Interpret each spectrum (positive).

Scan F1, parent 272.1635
81.046; 5.52 / 83.060; 4.35 / 84.045; 12.29 (C4H6NO+ (C13H16O lost)) / 84.081; 100.00 (C5H10N+ (C12H12O2 lost)) / 85.084; 13.92 / 86.096; 28.39 (C5H12N+ (C12H10O2 lost)) / 88.039; 5.83 (C3H6NO2+ (C14H16 lost)) / 91.055; 5.05 (C7H7+ (C10H15NO2 lost)) / 97.078; 7.86 / 106.063; 5.91 / 110.070; 11.12 / 111.075; 4.51 / 112.079; 4.67 / 113.108; 4.51 / 116.070; 5.21 (C5H10NO2+ (C12H12 lost)) / 120.082; 11.58 / 123.091; 4.67 / 129.103; 31.25 / 130.086; 4.67 (C6H12NO2+ (C11H10 lost)) / 136.082; 4.35 / 143.083; 6.14 / 147.115; 5.91 / 152.148; 5.21 / 155.088; 4.98 / 186.125; 4.90 / 201.122; 4.74 / 209.087; 5.68 / 209.141; 7.00
Identity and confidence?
Ion C17H22NO2+, likely [M+H]+ of C17H21NO2; structure open. A better scan would help confirm this. (p = 0.72). It comes off at 2.3 min.

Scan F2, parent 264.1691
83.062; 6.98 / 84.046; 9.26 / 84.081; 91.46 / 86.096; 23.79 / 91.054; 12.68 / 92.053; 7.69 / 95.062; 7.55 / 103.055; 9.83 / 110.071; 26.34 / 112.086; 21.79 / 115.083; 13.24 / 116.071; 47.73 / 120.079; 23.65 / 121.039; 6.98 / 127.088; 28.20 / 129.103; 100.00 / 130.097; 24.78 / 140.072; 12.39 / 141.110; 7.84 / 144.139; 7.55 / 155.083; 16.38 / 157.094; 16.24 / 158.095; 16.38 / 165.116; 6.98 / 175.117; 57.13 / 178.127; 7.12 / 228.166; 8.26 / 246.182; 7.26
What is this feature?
Fragments with one fitting formula: 130.097 C5H12N3O+, 129.103 C6H13N2O+, 116.071 C5H10NO2+, 112.086 C5H10N3+, 103.055 C8H7+, 91.054 C7H7+, 86.096 C5H12N+, 84.081 C5H10N+. Commonly read as 86.096 (leucine or isoleucine immonium), 84.081 (lysine or pipecolate immonium), though other structures fit. It comes off at 2.3 min.

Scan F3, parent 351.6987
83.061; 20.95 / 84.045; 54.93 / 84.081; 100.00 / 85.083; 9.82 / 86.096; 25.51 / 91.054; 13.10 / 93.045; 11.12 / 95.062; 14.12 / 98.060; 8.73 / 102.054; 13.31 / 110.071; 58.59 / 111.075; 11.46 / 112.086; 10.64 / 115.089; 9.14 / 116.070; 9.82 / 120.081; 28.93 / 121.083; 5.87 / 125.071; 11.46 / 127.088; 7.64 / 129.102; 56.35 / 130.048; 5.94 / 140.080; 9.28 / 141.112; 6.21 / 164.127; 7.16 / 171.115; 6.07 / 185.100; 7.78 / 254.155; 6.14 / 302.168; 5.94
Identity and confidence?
Fragments with one fitting formula: 125.071 C6H9N2O+, 120.081 C8H10N+, 116.070 C5H10NO2+, 112.086 C5H10N3+, 91.054 C7H7+, 86.096 C5H12N+, 84.081 C5H10N+, 84.045 C4H6NO+, 83.061 C4H7N2+. Commonly read as 120.081 (phenylalanine immonium), 86.096 (leucine or isoleucine immonium), 84.081 (lysine or pipecolate immonium), though other structures fit. It comes off at 2.3 min.

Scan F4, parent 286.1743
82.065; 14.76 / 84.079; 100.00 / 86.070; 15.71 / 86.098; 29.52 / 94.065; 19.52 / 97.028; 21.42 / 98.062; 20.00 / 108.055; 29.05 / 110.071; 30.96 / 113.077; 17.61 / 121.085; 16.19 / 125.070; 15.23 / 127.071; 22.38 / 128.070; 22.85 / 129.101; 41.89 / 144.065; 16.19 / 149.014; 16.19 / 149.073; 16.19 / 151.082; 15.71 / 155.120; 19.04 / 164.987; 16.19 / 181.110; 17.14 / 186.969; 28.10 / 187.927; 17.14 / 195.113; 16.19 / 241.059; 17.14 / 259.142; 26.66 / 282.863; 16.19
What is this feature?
Fragments with one fitting formula: 144.065 C6H10NO3+, 121.085 C5H13O3+, 110.071 C5H8N3+, 94.065 C6H8N+, 82.065 C5H8N+. Commonly read as 110.071 (histidine immonium), though other structures fit. It comes off at 2.2 min.

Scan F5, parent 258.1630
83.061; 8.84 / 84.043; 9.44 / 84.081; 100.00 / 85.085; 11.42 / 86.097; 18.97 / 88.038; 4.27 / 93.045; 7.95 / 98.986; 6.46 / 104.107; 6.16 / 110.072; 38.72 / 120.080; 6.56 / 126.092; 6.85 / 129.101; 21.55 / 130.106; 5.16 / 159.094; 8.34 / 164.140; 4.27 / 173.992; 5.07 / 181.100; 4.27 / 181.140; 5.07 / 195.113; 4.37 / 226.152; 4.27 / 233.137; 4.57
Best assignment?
Fragments with one fitting formula: 126.092 C7H12NO+, 104.107 C5H14NO+, 86.097 C5H12N+, 84.081 C5H10N+, 83.061 C4H7N2+. Commonly read as 86.097 (leucine or isoleucine immonium), 84.081 (lysine or pipecolate immonium), though other structures fit. Candidate ion formulas, none certain: C12H24N3OS+, score 0.44. It comes off at 2.3 min.

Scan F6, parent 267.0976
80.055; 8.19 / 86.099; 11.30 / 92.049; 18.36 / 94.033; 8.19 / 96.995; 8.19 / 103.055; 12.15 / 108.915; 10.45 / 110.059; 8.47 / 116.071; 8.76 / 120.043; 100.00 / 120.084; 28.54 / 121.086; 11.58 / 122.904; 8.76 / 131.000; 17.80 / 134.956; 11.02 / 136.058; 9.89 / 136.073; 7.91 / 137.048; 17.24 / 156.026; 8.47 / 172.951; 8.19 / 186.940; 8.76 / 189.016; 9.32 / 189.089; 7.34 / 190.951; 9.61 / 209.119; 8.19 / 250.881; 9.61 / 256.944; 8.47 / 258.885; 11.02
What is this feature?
Ion C12H15N2O5+, likely [M+H]+ of C12H14N2O5; structure open. It comes off at 1.1 min.

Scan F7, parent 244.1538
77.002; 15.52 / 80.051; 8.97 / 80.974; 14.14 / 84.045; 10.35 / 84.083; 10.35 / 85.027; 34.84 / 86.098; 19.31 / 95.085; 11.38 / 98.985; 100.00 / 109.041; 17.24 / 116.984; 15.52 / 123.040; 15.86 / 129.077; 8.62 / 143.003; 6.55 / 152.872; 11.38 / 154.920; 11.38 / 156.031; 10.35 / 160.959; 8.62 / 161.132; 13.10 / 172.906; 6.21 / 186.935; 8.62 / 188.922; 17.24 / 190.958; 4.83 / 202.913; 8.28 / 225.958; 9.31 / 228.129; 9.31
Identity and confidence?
Best ion formula, uncertain: C12H22NO4+. Some main peaks are unassigned, so the spectrum may be mixed. It comes off at 1.1 min.

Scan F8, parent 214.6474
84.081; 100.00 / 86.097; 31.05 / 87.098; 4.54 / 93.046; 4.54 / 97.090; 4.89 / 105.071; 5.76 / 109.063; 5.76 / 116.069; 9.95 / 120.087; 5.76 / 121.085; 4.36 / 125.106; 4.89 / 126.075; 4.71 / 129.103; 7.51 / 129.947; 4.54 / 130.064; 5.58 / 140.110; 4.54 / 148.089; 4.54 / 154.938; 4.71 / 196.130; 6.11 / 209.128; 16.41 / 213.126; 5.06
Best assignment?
No confident match or formula. It comes off at 2.3 min.

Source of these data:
Organism or sample type: Mus musculus
Mass spectrometer: maXis
Study: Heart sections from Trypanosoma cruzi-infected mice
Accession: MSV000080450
